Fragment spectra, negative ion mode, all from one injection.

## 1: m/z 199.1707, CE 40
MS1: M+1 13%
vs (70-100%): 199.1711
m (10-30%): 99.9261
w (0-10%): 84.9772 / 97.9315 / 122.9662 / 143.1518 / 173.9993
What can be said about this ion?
Tentative composition C12H23O2-. RT = 930 s

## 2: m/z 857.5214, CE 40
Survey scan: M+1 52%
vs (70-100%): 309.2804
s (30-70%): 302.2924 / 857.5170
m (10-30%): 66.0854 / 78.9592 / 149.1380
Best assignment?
Peaks explained: 309.2804 C20H37O2-, 78.9592 O3P-. Tentative composition C45H78O13P-. Likely class: Glycerophospholipids. (p = 0.55). RT = 931 s

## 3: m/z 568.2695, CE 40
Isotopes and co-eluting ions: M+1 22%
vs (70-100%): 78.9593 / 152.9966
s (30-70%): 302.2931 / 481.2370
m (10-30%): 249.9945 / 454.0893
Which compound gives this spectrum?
Likely the lipid LPS 22:6 (C28H44NO9P, [M-H]-). (p = 0.83). RT = 931 s

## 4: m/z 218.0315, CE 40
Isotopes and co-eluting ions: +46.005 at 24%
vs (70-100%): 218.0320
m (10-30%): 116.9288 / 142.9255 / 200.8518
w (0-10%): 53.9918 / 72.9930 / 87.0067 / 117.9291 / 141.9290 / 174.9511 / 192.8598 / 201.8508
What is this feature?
Reads as inorganic or metal-containing ion. (p = 0.80). RT = 931 s

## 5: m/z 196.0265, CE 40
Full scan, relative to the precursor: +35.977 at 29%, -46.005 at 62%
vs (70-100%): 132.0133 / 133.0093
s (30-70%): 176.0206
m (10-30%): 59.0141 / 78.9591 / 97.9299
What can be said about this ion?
Mass differences fit HF to 176.0206. No confident formula. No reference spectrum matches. RT = 932 s

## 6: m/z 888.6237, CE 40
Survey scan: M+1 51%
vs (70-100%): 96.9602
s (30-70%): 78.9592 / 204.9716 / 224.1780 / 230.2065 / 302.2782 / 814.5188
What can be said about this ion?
Tentative composition C48H90NO11S-. A better scan would help confirm this. RT = 933 s

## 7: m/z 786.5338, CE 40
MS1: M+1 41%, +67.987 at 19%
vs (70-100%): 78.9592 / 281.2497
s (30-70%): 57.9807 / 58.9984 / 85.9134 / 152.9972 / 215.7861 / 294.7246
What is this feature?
Assigned ions: 281.2497 C18H33O2-, 152.9972 C3H6O5P-, 78.9592 O3P-. Tentative composition C42H77NO10P-. Likely class: Glycerophospholipids. (p = 0.90). RT = 933 s

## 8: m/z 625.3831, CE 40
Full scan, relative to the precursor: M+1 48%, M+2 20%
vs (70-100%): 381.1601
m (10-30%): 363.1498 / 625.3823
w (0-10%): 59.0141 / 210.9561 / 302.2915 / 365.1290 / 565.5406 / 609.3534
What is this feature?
Formula candidates: C31H61O8S2- (77% of fragment height); C33H58N2O5PS- (77% of fragment height). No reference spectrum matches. RT = 933 s

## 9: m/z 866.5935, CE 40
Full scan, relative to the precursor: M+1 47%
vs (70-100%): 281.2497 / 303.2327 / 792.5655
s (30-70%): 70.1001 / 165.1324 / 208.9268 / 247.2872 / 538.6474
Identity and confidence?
Peaks explained: 303.2327 C20H31O2-, 281.2497 C18H33O2-. Tentative composition C48H85NO10P-. RT = 934 s

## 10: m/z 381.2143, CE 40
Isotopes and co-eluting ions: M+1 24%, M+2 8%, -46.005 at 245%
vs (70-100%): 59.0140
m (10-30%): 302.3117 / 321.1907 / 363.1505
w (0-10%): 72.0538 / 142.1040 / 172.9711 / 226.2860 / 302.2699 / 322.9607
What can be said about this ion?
Formula candidates: C17H33O9- (29% of fragment height). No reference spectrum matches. RT = 935 s

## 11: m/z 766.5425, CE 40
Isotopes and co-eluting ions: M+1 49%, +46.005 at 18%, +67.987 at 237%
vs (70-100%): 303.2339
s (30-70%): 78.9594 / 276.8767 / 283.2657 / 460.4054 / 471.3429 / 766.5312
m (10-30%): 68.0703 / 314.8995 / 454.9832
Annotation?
Ion C43H77NO8P-, likely [M-H]- of C43H78NO8P; structure open. Likely class: Glycerophospholipids. (p = 0.80). RT = 935 s

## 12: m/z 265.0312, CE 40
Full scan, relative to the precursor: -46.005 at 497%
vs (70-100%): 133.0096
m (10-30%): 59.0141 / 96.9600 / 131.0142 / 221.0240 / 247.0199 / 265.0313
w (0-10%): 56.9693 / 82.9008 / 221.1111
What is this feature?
Mass differences fit H2O to 247.0199. No confident formula. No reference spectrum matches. RT = 935 s

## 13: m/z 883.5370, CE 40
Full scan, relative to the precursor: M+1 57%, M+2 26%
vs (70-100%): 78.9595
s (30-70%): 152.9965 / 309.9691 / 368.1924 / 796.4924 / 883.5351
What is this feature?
Tentative composition C47H80O13P-. (p = 0.81). RT = 936 s.
Candidates for C47H81O13P [M-H]-, with the chance of each: CCC(C(=O)OCCCCOP(C)(C)=O)C1CCC(C)C(C(C)C(O)C(C)C(=O)C(CC)C2OC3(C=CC(O)C4(CCC(C)(C5CCC(C)(O)C(C)O5)O4)O3)C(C)CC2C)O1, p=9%; none of these, p=91%

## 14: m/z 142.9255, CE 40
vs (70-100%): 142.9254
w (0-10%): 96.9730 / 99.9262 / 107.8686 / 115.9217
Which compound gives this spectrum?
Tentative composition C3BrN2-. A better scan would help confirm this. RT = 936 s

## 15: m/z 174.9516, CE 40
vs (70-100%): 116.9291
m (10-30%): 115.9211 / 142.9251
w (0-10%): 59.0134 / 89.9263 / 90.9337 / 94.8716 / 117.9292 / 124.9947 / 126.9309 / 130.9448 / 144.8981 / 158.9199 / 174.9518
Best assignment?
Reads as inorganic or metal-containing ion. (p = 0.80) The spectrum may be mixed. RT = 937 s

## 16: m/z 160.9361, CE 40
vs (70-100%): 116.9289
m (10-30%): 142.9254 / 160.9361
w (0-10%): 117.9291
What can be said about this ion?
Reads as inorganic or metal-containing ion. (p = 0.80). RT = 937 s

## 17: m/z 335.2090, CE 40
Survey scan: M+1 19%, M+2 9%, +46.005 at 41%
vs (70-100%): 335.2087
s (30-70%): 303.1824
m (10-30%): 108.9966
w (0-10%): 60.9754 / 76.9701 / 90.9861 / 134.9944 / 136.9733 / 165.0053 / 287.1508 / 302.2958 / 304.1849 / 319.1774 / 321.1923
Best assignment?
Mass differences fit CH4O to 303.1824. Formula candidates: C16H31O7- (50% of fragment height); C17H27N4O3- (28% of fragment height). If right, neutral C16H32O7, [M-H]-. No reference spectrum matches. RT = 938 s

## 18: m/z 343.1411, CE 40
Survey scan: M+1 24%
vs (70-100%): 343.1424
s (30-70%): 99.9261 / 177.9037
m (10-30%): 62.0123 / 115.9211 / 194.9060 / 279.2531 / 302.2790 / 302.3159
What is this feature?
Reads as metal adduct ion. A better scan would help confirm this. (p = 0.75). RT = 938 s

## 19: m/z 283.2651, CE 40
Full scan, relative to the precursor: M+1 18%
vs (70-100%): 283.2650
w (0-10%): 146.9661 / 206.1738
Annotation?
Tentative composition C18H35O2-. A better scan would help confirm this. RT = 938 s

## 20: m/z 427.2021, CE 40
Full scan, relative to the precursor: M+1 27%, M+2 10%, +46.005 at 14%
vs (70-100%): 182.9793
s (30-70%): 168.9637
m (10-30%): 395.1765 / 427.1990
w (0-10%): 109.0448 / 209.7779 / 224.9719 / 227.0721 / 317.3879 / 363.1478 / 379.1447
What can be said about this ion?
Mass differences fit CH4O to 395.1765. Formula candidates: C18H35O9S- (76% of fragment height). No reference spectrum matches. RT = 939 s

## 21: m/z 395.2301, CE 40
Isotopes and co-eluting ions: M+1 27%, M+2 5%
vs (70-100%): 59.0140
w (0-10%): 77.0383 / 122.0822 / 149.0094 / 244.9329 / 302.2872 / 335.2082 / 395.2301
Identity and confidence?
Formula candidates: C18H35O9- (67% of fragment height). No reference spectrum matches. RT = 939 s

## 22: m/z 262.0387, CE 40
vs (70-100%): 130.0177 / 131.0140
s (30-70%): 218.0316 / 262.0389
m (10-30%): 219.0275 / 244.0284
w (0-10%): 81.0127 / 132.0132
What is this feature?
Reads as metal adduct ion. (p = 0.60). RT = 940 s

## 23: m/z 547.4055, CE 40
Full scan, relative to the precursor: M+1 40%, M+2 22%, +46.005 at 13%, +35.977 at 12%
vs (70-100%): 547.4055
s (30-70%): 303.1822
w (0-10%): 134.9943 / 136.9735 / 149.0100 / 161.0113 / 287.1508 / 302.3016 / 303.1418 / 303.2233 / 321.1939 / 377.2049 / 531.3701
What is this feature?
Formula candidates: C30H59O6S- (48% of fragment height). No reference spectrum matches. RT = 940 s

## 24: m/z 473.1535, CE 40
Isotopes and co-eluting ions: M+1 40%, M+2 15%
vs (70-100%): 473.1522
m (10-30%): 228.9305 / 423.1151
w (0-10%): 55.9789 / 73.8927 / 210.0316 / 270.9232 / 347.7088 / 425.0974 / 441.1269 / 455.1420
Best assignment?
Mass differences fit H2O to 455.1420, CH4O to 441.1269. No confident formula. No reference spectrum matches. RT = 941 s

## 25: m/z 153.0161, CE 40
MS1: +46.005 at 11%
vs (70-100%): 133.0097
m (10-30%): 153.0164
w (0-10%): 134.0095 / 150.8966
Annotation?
Mass differences fit HF to 133.0097. Tentative composition C8H3F2O-. (p = 0.50). RT = 942 s

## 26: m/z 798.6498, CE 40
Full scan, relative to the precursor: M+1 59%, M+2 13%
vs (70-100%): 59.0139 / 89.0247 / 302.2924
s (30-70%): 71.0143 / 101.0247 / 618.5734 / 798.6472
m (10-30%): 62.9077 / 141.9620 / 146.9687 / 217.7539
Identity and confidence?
Composition C46H88NO9-; not identified further. A better scan would help confirm this. RT = 943 s

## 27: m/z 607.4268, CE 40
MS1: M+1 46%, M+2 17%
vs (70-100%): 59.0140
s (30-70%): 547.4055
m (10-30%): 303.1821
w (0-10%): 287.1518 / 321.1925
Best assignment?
Mass differences fit C2H4O2 to 547.4055. Formula candidates: C32H63O8S- (96% of fragment height). Assuming C32H63O8S-: main product ions: 547.4055 C30H59O6S-, 59.0140 C2H3O2-. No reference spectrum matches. RT = 944 s

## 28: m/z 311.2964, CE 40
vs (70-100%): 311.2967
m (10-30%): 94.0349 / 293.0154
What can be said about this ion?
Composition C20H39O2-; not identified further. A better scan would help confirm this. The spectrum may be mixed. RT = 945 s

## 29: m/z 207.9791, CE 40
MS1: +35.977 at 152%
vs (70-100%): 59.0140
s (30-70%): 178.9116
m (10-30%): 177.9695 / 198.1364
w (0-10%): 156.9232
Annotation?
Mass differences fit CH2O to 177.9695. No confident formula. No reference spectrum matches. RT = 945 s

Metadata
Organism or sample type: Mus musculus
Instrument: Thermo Q Exactive HF hybrid Orbitrap
Genotype: Shank3b knockout
Material: anterior cingulate cortex
Sample: treatment: KO; sample source: Anterior Cingulate Cortex
Title: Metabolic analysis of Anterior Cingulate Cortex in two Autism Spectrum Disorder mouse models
